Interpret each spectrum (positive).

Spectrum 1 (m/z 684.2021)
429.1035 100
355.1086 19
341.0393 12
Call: Reads as siloxane background ion. A better scan would help confirm this. Elutes at 21.6 min.

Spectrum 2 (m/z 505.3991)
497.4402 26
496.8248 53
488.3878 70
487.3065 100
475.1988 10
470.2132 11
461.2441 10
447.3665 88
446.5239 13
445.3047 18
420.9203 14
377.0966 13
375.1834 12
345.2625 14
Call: Ion formula probably C30H53N2O4+. A better scan would help confirm this. Some main peaks are unassigned, so the spectrum may be mixed. Elutes at 21.7 min.

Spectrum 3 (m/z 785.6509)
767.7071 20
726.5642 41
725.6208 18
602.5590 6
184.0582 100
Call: Ion formula probably C45H90N2O6P+. A better scan would help confirm this. Some main peaks are unassigned, so the spectrum may be mixed. Elutes at 21.8 min.

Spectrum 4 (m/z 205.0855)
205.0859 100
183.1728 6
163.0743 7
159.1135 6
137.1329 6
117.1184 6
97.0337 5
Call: Ion formula probably C12H13O3+. A better scan would help confirm this. Elutes at 21.9 min.

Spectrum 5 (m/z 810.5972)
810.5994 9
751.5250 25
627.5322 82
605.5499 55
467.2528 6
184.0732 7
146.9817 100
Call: Ion formula C44H86NNaO8P+; adduct and structure open. A better scan would help confirm this. Elutes at 22.0 min.
Fragment ions: 810.5994: C44H86NNaO8P+ (precursor); 751.5250: C41H77NaO8P+ (loss of C3H9N); 627.5322: C39H72NaO4+; 467.2528: C23H41NaO6P+; 146.9817: C2H5NaO4P+

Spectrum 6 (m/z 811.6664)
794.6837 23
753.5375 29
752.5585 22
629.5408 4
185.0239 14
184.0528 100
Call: Likely the lipid SM 42:3;O2 (C47H91N2O6P, [M+H]+). A better scan would help confirm this. Elutes at 22.0 min.

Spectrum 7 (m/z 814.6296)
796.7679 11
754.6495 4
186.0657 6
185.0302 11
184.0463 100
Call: Ion formula C46H89NO8P+; adduct and structure open. A better scan would help confirm this. Elutes at 22.0 min.

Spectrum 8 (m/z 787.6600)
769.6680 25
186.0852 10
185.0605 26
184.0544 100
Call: Ion formula probably C45H90N2O6P+. The selected precursor is its M+2 isotope peak. Elutes at 22.1 min.

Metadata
MS platform: LTQ Velos ETD
Run type: pooled QC
Method: lipidomics LC-MS/MS positive mode
Study: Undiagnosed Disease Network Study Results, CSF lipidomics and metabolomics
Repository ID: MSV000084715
